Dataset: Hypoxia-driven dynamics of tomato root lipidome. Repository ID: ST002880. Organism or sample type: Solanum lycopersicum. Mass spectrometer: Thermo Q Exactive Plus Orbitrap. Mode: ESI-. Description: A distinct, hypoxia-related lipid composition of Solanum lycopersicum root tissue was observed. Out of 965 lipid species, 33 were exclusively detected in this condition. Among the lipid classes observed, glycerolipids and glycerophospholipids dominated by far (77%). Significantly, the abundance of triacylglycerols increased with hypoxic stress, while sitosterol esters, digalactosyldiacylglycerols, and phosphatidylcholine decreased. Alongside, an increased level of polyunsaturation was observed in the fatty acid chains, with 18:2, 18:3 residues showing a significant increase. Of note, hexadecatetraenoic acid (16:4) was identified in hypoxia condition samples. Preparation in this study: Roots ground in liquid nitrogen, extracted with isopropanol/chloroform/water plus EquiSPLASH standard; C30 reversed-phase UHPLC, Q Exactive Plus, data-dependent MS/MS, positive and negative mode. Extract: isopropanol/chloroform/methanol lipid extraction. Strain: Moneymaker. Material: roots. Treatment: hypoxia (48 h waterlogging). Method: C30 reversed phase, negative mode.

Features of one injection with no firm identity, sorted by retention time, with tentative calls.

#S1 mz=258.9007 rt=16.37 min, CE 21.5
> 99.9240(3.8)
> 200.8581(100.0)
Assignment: Likely inorganic or metal-containing ion. A better scan would help confirm this.

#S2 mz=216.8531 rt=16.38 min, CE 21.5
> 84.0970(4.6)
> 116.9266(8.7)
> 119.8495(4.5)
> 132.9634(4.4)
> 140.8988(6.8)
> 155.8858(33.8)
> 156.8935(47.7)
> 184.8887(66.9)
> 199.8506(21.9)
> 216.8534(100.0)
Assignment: Likely inorganic or metal-containing ion. The spectrum may be mixed.

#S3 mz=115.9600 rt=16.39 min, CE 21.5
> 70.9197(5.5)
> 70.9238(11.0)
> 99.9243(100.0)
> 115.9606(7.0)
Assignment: Likely inorganic or metal-containing ion. The spectrum may be mixed.

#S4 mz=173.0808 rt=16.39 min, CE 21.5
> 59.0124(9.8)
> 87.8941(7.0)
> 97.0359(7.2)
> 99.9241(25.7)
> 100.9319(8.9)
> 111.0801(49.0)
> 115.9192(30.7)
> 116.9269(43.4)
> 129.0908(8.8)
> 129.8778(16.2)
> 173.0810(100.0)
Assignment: Likely inorganic or metal-containing ion. A better scan would help confirm this.

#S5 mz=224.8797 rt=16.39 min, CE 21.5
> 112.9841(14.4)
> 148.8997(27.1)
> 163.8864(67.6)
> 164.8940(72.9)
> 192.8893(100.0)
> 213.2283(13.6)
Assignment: Likely inorganic or metal-containing ion.

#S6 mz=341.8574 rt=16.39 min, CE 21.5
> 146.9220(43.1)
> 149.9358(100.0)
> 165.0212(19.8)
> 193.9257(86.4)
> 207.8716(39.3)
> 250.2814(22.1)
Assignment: Likely inorganic or metal-containing ion.

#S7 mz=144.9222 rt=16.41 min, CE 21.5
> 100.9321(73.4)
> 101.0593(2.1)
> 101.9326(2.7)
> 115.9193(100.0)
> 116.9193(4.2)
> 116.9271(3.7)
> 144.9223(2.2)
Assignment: Likely inorganic or metal-containing ion.

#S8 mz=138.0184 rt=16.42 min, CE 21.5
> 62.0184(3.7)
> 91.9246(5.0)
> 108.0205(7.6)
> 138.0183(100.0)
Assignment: Likely inorganic or metal-containing ion. A better scan would help confirm this.
